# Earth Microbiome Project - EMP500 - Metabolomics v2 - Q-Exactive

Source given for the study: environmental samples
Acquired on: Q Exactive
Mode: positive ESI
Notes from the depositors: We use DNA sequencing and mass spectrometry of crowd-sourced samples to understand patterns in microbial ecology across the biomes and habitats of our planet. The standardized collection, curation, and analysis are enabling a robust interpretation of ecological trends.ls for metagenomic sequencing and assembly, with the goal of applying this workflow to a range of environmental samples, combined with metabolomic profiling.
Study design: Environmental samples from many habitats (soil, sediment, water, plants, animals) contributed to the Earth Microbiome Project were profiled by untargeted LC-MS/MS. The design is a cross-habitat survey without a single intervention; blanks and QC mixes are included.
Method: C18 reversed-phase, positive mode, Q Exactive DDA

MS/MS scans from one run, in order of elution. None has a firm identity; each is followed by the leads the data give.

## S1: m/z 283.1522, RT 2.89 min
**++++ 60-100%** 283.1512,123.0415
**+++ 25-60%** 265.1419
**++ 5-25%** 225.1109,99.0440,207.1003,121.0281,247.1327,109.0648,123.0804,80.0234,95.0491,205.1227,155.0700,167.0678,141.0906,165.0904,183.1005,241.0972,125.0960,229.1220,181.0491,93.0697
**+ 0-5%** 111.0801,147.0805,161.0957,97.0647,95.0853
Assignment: Precursor loses H2O to 265.1419. Low-mass fragments fit 155.0700 C8H11O3+, 141.0906 C8H13O2+, 125.0960 C8H13O+, 123.0804 C8H11O+, 111.0801 C7H11O+, 109.0648 C7H9O+, 99.0440 C5H7O2+, 97.0647 C6H9O+, 95.0853 C7H11+, 95.0491 C6H7O+, 93.0697 C7H9+. No confident formula. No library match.

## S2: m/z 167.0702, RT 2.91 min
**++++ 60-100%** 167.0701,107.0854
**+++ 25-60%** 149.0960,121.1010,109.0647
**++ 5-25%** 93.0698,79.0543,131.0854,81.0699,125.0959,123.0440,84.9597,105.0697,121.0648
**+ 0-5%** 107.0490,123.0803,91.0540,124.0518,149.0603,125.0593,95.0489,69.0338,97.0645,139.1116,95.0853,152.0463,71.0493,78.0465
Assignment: Likely formula C9H10O3 ([M+H]+, ion C9H11O3+). Confidence 0.84.
Fragment ions: 69.0338 C4H5O+ loss of C5H6O2; 71.0493 C4H7O+ loss of C5H4O2; 79.0543 C6H7+ loss of C3H4O3; 81.0699 C6H9+ loss of C3H2O3; 91.0540 C7H7+ loss of C2H4O3; 93.0698 C7H9+ loss of C2H2O3; 95.0489 C6H7O+ loss of C3H4O2; 95.0853 C7H11+ loss of C2O3; 97.0645 C6H9O+ loss of C3H2O2; 105.0697 C8H9+ loss of CH2O3; 107.0490 C7H7O+ loss of C2H4O2; 109.0647 C7H9O+ loss of C2H2O2; 121.0648 C8H9O+ loss of CH2O2; 123.0440 C7H7O2+ loss of C2H4O; 123.0803 C8H11O+ loss of CO2; 125.0593 C7H9O2+ loss of C2H2O; 149.0603 C9H9O2+ loss of H2O; 167.0701 precursor

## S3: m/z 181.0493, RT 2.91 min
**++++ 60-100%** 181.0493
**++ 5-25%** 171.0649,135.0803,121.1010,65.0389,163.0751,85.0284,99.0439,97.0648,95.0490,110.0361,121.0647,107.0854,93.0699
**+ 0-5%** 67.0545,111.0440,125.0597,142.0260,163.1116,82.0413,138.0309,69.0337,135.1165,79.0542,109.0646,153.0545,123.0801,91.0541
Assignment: Ion formula C9H9O4+; adduct and structure open. Confidence 1.00.
Fragment ions: 65.0389 C5H5+ loss of C4H4O4; 67.0545 C5H7+ loss of C4H2O4; 69.0337 C4H5O+ loss of C5H4O3; 79.0542 C6H7+ loss of C3H2O4; 85.0284 C4H5O2+ loss of C5H4O2; 91.0541 C7H7+ loss of C2H2O4; 93.0699 C7H9+ loss of C2O4; 95.0490 C6H7O+ loss of C3H2O3; 97.0648 C6H9O+ loss of C3O3; 99.0439 C5H7O2+ loss of C4H2O2; 109.0646 C7H9O+ loss of C2O3; 110.0361 C6H6O2+•; 111.0440 C6H7O2+ loss of C3H2O2; 125.0597 C7H9O2+ loss of C2O2; 138.0309 C7H6O3+•; 142.0260 C6H6O4+•; 153.0545 C8H9O3+ loss of CO; 181.0493 precursor

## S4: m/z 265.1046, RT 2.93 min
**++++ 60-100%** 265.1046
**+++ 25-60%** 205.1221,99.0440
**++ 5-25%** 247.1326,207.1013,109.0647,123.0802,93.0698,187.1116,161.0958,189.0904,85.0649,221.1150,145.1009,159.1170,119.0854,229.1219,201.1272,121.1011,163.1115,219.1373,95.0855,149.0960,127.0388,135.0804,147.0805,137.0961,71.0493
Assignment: Likely formula C12H18O5 ([M+Na]+, ion C12H18NaO5+). Confidence 0.80.
Fragment ions: 71.0493 C4H7O+ loss of C8H11NaO4; 85.0649 C5H9O+ loss of C7H9NaO4; 93.0698 C7H9+ loss of C5H9NaO5; 95.0855 C7H11+ loss of C5H7NaO5; 99.0440 C5H7O2+ loss of C7H11NaO3; 109.0647 C7H9O+ loss of C5H9NaO4; 119.0854 C9H11+ loss of C3H7NaO5; 123.0802 C8H11O+ loss of C4H7NaO4; 127.0388 C6H7O3+ loss of C6H11NaO2; 135.0804 C9H11O+ loss of C3H7NaO4; 137.0961 C9H13O+ loss of C3H5NaO4; 145.1009 C11H13+ loss of CH5NaO5; 147.0805 C10H11O+ loss of C2H7NaO4; 149.0960 C10H13O+ loss of C2H5NaO4; 161.0958 C11H13O+ loss of CH5NaO4; 163.1115 C11H15O+ loss of CH3NaO4; 189.0904 C12H13O2+ loss of H5NaO3; 207.1013 C12H15O3+ loss of H3NaO2; 221.1150 C11H18NaO3+ loss of CO2; 265.1046 precursor

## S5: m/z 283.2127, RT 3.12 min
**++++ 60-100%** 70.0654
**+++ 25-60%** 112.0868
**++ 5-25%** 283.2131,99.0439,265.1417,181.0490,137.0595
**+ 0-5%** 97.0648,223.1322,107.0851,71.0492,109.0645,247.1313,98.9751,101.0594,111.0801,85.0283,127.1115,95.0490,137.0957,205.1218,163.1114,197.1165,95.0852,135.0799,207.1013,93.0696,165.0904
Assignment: Low-mass fragments fit 112.0868 C5H10N3+, 70.0654 C4H8N+. Often a marker: 70.0654 (proline immonium); isomers are possible. Ranked ion formulas (unconfirmed): C14H27N4O2+ (76% of fragment height). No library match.

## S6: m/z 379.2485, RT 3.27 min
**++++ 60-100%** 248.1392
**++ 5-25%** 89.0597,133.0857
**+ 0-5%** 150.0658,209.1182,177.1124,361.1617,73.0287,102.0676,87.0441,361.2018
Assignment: Low-mass fragments fit 133.0857 C6H13O3+, 89.0597 C4H9O2+. Often a marker: 89.0597 (polyethylene glycol unit); isomers are possible. No confident formula. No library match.

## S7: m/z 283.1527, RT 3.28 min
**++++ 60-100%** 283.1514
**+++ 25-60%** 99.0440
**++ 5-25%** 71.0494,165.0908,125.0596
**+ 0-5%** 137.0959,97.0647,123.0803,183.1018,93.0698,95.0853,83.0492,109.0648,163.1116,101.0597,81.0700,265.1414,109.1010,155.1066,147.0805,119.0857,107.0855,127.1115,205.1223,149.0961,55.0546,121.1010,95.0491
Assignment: Precursor loses C6H10O4 to 137.0959. Low-mass fragments fit 163.1116 C11H15O+, 155.1066 C9H15O2+, 137.0959 C9H13O+, 127.1115 C8H15O+, 125.0596 C7H9O2+, 123.0803 C8H11O+, 119.0857 C9H11+, 109.1010 C8H13+, 109.0648 C7H9O+, 107.0855 C8H11+, 101.0597 C5H9O2+, 99.0440 C5H7O2+, 97.0647 C6H9O+, 95.0853 C7H11+, 93.0698 C7H9+, 83.0492 C5H7O+, 81.0700 C6H9+, 71.0494 C4H7O+. No confident formula. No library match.

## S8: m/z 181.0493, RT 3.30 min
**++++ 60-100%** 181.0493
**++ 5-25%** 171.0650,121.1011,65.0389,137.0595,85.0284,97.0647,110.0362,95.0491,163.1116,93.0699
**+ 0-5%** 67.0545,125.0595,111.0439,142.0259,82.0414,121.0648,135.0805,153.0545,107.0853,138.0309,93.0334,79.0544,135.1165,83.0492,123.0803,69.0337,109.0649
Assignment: Tentatively Syringic acid, COc1cc(C(=O)O)cc(OC)c1O (C9H10O5, [M+H-H2O]+). Confidence 0.56.
Candidates for C9H10O5 [M+H-H2O]+, with the chance of each: Syringic acid, COc1cc(C(=O)O)cc(OC)c1O (0.56); 3-Hydroxy-4,5-dimethoxybenzoic acid, COc1cc(C(=O)O)cc(O)c1OC (0.05); other (0.39)
Fragment ions: 65.0389 C5H5+ loss of C4H4O4; 67.0545 C5H7+ loss of C4H2O4; 69.0337 C4H5O+ loss of C5H4O3; 79.0544 C6H7+ loss of C3H2O4; 83.0492 C5H7O+ loss of C4H2O3; 85.0284 C4H5O2+ loss of C5H4O2; 93.0334 C6H5O+ loss of C3H4O3; 93.0699 C7H9+ loss of C2O4; 95.0491 C6H7O+ loss of C3H2O3; 97.0647 C6H9O+ loss of C3O3; 109.0649 C7H9O+ loss of C2O3; 110.0362 C6H6O2+•; 111.0439 C6H7O2+ loss of C3H2O2; 125.0595 C7H9O2+ loss of C2O2; 137.0595 C8H9O2+ loss of CO2; 138.0309 C7H6O3+•; 142.0259 C6H6O4+•; 153.0545 C8H9O3+ loss of CO; 181.0493 precursor

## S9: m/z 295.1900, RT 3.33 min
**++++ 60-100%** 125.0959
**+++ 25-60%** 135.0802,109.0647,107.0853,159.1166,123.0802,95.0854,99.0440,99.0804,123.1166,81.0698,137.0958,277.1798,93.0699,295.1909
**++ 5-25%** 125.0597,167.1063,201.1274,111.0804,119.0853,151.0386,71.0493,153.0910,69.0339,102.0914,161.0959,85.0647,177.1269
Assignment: Likely formula C17H26O4 ([M+H]+, ion C17H27O4+). Confidence 0.79.
Fragment ions: 69.0339 C4H5O+; 71.0493 C4H7O+; 81.0698 C6H9+; 85.0647 C5H9O+; 93.0699 C7H9+; 95.0854 C7H11+; 99.0440 C5H7O2+ loss of C12H20O2; 99.0804 C6H11O+ loss of C11H16O3; 107.0853 C8H11+ loss of C9H16O4; 109.0647 C7H9O+ loss of C10H18O3; 111.0804 C7H11O+ loss of C10H16O3; 119.0853 C9H11+ loss of C8H16O4; 123.0802 C8H11O+ loss of C9H16O3; 123.1166 C9H15+ loss of C8H12O4; 125.0597 C7H9O2+ loss of C10H18O2; 125.0959 C8H13O+ loss of C9H14O3; 135.0802 C9H11O+ loss of C8H16O3; 137.0958 C9H13O+ loss of C8H14O3; 151.0386 C8H7O3+ loss of C9H20O; 153.0910 C9H13O2+ loss of C8H14O2; 159.1166 C12H15+ loss of C5H12O4; 161.0959 C11H13O+ loss of C6H14O3; 167.1063 C10H15O2+ loss of C7H12O2; 177.1269 C12H17O+ loss of C5H10O3; 201.1274 C14H17O+ loss of C3H10O3; 277.1798 C17H25O3+ loss of H2O; 295.1909 precursor

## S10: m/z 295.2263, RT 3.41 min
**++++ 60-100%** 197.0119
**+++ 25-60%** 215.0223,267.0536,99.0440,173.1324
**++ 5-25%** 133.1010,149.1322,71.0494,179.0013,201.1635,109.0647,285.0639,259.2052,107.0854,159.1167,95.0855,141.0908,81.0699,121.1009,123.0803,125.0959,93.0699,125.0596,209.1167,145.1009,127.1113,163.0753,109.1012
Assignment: Likely formula C18H30O3 ([M+H]+, ion C18H31O3+). Much of the strong signal is not assigned to this ion.

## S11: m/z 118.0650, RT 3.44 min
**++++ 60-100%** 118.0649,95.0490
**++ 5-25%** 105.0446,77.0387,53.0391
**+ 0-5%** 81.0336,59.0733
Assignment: Ion formula probably C8H8N+.

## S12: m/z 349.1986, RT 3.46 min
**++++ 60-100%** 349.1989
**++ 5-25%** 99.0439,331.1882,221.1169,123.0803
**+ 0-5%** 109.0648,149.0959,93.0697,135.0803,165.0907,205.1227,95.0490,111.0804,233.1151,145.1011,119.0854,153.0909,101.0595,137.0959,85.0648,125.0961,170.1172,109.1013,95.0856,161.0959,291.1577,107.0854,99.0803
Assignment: Likely formula C18H30O5 ([M+Na]+, ion C18H30NaO5+). This ion alone may not settle the call. Confidence 0.80.
Fragment ions: 85.0648 C5H9O+; 93.0697 C7H9+; 95.0490 C6H7O+; 95.0856 C7H11+; 99.0439 C5H7O2+; 99.0803 C6H11O+; 101.0595 C5H9O2+; 107.0854 C8H11+; 109.0648 C7H9O+; 109.1013 C8H13+; 111.0804 C7H11O+; 119.0854 C9H11+; 123.0803 C8H11O+; 125.0961 C8H13O+; 135.0803 C9H11O+; 137.0959 C9H13O+; 145.1011 C11H13+; 149.0959 C10H13O+; 153.0909 C9H13O2+ loss of C9H17NaO3; 161.0959 C11H13O+ loss of C7H17NaO4; 165.0907 C10H13O2+ loss of C8H17NaO3; 205.1227 C13H17O2+ loss of C5H13NaO3; 221.1169 C13H17O3+ loss of C5H13NaO2; 233.1151 C12H18NaO3+ loss of C6H12O2; 331.1882 C18H28NaO4+ loss of H2O; 349.1989 precursor

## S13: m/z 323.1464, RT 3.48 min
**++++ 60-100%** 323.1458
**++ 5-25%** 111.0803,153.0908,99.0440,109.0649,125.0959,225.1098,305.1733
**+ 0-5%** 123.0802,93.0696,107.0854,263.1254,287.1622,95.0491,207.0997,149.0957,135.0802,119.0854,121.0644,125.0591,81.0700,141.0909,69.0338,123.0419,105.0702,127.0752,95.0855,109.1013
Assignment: Likely formula C15H24O6 ([M+Na]+, ion C15H24NaO6+). Confidence 0.76.
Fragment ions: 69.0338 C4H5O+; 81.0700 C6H9+; 93.0696 C7H9+; 95.0491 C6H7O+; 95.0855 C7H11+; 99.0440 C5H7O2+; 105.0702 C8H9+; 107.0854 C8H11+; 109.0649 C7H9O+; 109.1013 C8H13+; 111.0803 C7H11O+; 119.0854 C9H11+; 121.0644 C8H9O+; 123.0419 C5H8NaO2+; 123.0802 C8H11O+; 125.0591 C7H9O2+ loss of C8H15NaO4; 125.0959 C8H13O+ loss of C7H11NaO5; 127.0752 C7H11O2+ loss of C8H13NaO4; 135.0802 C9H11O+ loss of C6H13NaO5; 141.0909 C8H13O2+ loss of C7H11NaO4; 149.0957 C10H13O+ loss of C5H11NaO5; 153.0908 C9H13O2+ loss of C6H11NaO4; 207.0997 C10H16NaO3+ loss of C5H8O3; 225.1098 C10H18NaO4+ loss of C5H6O2; 263.1254 C13H20NaO4+ loss of C2H4O2; 323.1458 precursor

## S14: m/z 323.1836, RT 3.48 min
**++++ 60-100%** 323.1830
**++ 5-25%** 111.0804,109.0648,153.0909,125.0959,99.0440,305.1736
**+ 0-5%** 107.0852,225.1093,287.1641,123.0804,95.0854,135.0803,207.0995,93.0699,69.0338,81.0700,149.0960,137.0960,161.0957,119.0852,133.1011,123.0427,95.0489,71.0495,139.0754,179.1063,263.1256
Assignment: Precursor loses H2O to 305.1736. Low-mass fragments fit 153.0909 C9H13O2+, 149.0960 C10H13O+, 139.0754 C8H11O2+, 137.0960 C9H13O+, 135.0803 C9H11O+, 133.1011 C10H13+, 125.0959 C8H13O+, 123.0804 C8H11O+, 119.0852 C9H11+, 111.0804 C7H11O+, 109.0648 C7H9O+, 107.0852 C8H11+, 99.0440 C5H7O2+, 95.0854 C7H11+, 95.0489 C6H7O+, 93.0699 C7H9+, 81.0700 C6H9+, 71.0495 C4H7O+, 69.0338 C4H5O+. No confident formula. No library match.

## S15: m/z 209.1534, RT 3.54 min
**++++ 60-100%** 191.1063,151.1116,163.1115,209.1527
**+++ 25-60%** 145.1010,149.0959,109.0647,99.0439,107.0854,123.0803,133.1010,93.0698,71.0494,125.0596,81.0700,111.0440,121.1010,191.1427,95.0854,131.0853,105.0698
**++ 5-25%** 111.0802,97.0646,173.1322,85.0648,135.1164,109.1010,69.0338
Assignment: Likely formula C13H20O2 ([M+H]+, ion C13H21O2+). Confidence 0.82.
Fragment ions: 69.0338 C4H5O+ loss of C9H16O; 71.0494 C4H7O+ loss of C9H14O; 81.0700 C6H9+ loss of C7H12O2; 85.0648 C5H9O+ loss of C8H12O; 93.0698 C7H9+ loss of C6H12O2; 95.0854 C7H11+ loss of C6H10O2; 97.0646 C6H9O+ loss of C7H12O; 99.0439 C5H7O2+ loss of C8H14; 105.0698 C8H9+ loss of C5H12O2; 107.0854 C8H11+ loss of C5H10O2; 109.0647 C7H9O+ loss of C6H12O; 109.1010 C8H13+ loss of C5H8O2; 111.0440 C6H7O2+ loss of C7H14; 111.0802 C7H11O+ loss of C6H10O; 123.0803 C8H11O+ loss of C5H10O; 125.0596 C7H9O2+ loss of C6H12; 131.0853 C10H11+ loss of C3H10O2; 133.1010 C10H13+ loss of C3H8O2; 135.1164 C10H15+ loss of C3H6O2; 145.1010 C11H13+ loss of C2H8O2; 149.0959 C10H13O+ loss of C3H8O; 151.1116 C10H15O+ loss of C3H6O; 163.1115 C11H15O+ loss of C2H6O; 173.1322 C13H17+ loss of 2 H2O; 191.1427 C13H19O+ loss of H2O; 209.1527 precursor

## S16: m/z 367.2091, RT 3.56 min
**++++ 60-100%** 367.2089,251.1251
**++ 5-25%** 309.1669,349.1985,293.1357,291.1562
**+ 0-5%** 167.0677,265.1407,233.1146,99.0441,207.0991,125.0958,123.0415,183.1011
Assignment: Likely formula C18H32O6 ([M+Na]+, ion C18H32NaO6+). Confidence 0.88.
Fragment ions: 167.0677 C7H12NaO3+; 233.1146 C12H18NaO3+ loss of C6H14O3; 251.1251 C12H20NaO4+ loss of C6H12O2; 265.1407 C13H22NaO4+ loss of C5H10O2; 291.1562 C15H24NaO4+ loss of C3H8O2; 293.1357 C14H22NaO5+ loss of C4H10O; 309.1669 C15H26NaO5+ loss of C3H6O; 349.1985 C18H30NaO5+ loss of H2O; 367.2089 precursor

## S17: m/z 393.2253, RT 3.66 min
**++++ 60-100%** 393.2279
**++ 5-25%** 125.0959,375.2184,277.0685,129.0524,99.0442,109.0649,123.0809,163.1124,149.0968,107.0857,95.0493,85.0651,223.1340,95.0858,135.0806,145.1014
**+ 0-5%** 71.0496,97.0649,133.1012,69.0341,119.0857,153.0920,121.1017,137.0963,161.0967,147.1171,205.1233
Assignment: Likely formula C22H32O6 ([M+H]+, ion C22H33O6+). Confidence 0.71.
Fragment ions: 69.0341 C4H5O+; 71.0496 C4H7O+; 85.0651 C5H9O+; 95.0493 C6H7O+; 95.0858 C7H11+; 97.0649 C6H9O+; 99.0442 C5H7O2+; 107.0857 C8H11+; 109.0649 C7H9O+; 119.0857 C9H11+; 123.0809 C8H11O+; 125.0959 C8H13O+; 133.1012 C10H13+; 135.0806 C9H11O+; 137.0963 C9H13O+; 145.1014 C11H13+; 147.1171 C11H15+; 149.0968 C10H13O+; 161.0967 C11H13O+; 163.1124 C11H15O+; 393.2279 precursor

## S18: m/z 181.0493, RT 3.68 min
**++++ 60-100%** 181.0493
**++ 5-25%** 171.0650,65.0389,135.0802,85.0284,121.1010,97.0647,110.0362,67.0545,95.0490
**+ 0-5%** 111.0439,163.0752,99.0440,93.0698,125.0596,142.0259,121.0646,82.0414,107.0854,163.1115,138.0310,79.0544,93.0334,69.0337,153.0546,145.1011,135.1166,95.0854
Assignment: Tentatively Syringic acid, COc1cc(C(=O)O)cc(OC)c1O (C9H10O5, [M+H-H2O]+). Confidence 0.56.
Candidates for C9H10O5 [M+H-H2O]+, with the chance of each: Syringic acid, COc1cc(C(=O)O)cc(OC)c1O (0.56); 3-Hydroxy-4,5-dimethoxybenzoic acid, COc1cc(C(=O)O)cc(O)c1OC (0.05); other (0.39)
Fragment ions: 65.0389 C5H5+ loss of C4H4O4; 67.0545 C5H7+ loss of C4H2O4; 69.0337 C4H5O+ loss of C5H4O3; 79.0544 C6H7+ loss of C3H2O4; 85.0284 C4H5O2+ loss of C5H4O2; 93.0334 C6H5O+ loss of C3H4O3; 93.0698 C7H9+ loss of C2O4; 95.0490 C6H7O+ loss of C3H2O3; 97.0647 C6H9O+ loss of C3O3; 99.0440 C5H7O2+ loss of C4H2O2; 110.0362 C6H6O2+•; 111.0439 C6H7O2+ loss of C3H2O2; 125.0596 C7H9O2+ loss of C2O2; 138.0310 C7H6O3+•; 142.0259 C6H6O4+•; 153.0546 C8H9O3+ loss of CO; 181.0493 precursor

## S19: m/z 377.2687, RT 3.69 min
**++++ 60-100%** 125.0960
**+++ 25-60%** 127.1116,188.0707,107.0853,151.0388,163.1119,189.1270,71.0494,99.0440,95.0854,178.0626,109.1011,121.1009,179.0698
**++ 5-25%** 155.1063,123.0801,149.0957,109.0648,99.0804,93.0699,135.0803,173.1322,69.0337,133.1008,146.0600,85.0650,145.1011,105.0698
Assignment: Likely formula C23H36O4 ([M+H]+, ion C23H37O4+). Confidence 0.87.
Fragment ions: 69.0337 C4H5O+; 71.0494 C4H7O+; 85.0650 C5H9O+; 93.0699 C7H9+; 95.0854 C7H11+; 99.0440 C5H7O2+; 99.0804 C6H11O+; 105.0698 C8H9+; 107.0853 C8H11+; 109.0648 C7H9O+; 109.1011 C8H13+; 123.0801 C8H11O+; 125.0960 C8H13O+; 127.1116 C8H15O+; 133.1008 C10H13+; 135.0803 C9H11O+; 145.1011 C11H13+; 149.0957 C10H13O+; 151.0388 C8H7O3+; 155.1063 C9H15O2+; 163.1119 C11H15O+; 173.1322 C13H17+; 178.0626 C10H10O3+•; 179.0698 C10H11O3+ loss of C13H26O; 189.1270 C13H17O+ loss of C10H20O3
